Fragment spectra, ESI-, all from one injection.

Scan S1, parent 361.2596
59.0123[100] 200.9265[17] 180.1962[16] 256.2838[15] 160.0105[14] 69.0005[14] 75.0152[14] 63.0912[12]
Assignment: Best ion formula, uncertain: C19H37O6-. A better scan would help confirm this. Much of the strong signal is not assigned to this ion. RT = 2.6 min

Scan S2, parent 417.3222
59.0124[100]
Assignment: Best ion formula, uncertain: C23H45O6-. RT = 2.6 min

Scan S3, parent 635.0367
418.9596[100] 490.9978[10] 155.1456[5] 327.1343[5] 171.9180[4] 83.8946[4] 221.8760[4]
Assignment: Reads as inorganic or metal-containing ion. RT = 2.8 min

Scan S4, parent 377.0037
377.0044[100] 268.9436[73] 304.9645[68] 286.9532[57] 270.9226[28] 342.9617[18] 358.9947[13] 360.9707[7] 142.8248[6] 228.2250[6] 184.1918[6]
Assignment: Reads as inorganic or metal-containing ion. RT = 2.7 min

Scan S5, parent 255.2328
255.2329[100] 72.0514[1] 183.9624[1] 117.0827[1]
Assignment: Best ion formula, uncertain: C16H31O2-. May be an in-source fragment. RT = 2.8 min

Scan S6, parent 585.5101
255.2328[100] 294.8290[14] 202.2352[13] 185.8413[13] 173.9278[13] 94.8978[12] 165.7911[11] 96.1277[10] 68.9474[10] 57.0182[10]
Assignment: Best ion formula, uncertain: C35H69O6-. RT = 2.8 min.
Peak assignments: 255.2328: C16H31O2-

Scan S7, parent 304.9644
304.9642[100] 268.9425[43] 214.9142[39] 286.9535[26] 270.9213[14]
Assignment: Reads as inorganic or metal-containing ion. RT = 2.7 min

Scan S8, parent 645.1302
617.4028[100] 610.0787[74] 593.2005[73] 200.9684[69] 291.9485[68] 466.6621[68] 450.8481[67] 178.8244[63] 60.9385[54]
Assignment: Reads as inorganic or metal-containing ion. RT = 2.6 min

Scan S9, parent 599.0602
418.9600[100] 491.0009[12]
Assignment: Reads as inorganic or metal-containing ion. RT = 2.8 min

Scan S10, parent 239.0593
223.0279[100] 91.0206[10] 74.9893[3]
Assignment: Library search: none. Formula candidates: C11H12ClN2O2- (score 0.65, explains 87%). Top candidate: [M-H]- of C11H13ClN2O2. RT = 2.7 min

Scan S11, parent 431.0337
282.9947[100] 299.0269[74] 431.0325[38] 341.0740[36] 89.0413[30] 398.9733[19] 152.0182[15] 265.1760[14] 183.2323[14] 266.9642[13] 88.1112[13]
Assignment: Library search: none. Formula candidates: C14H15N4O8S2- (score 0.26, explains 61%). The spectrum may be mixed. RT = 2.8 min

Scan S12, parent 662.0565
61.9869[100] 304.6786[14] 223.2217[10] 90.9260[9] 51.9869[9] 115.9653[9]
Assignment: Reads as inorganic or metal-containing ion. RT = 2.8 min

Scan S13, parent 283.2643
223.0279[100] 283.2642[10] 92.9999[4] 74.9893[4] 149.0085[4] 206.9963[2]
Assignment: Best ion formula, uncertain: C18H35O2-. Much of the strong signal is not assigned to this ion. RT = 2.7 min

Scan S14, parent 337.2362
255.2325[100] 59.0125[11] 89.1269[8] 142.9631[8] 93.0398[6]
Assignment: Best ion formula, uncertain: C18H34NaO4-. This ion alone may not settle the call. RT = 2.8 min.
Peak assignments: 255.2325: C16H31O2-

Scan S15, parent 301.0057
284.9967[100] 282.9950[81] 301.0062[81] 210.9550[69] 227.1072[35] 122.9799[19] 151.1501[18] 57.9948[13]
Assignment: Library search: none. No formula scored well. Neutral losses: H2O to 282.9950. RT = 2.5 min

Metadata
Organism or sample type: Homo sapiens
Mass spectrometer: Thermo Scientific Q Exactive Orbitrap
Material: cerebrospinal fluid
Treatment: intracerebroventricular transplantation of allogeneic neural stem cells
Method: lipidomics negative mode
Time: run-in start (before transplantation)
Clinical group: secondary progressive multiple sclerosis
Run details: time group: START
Project: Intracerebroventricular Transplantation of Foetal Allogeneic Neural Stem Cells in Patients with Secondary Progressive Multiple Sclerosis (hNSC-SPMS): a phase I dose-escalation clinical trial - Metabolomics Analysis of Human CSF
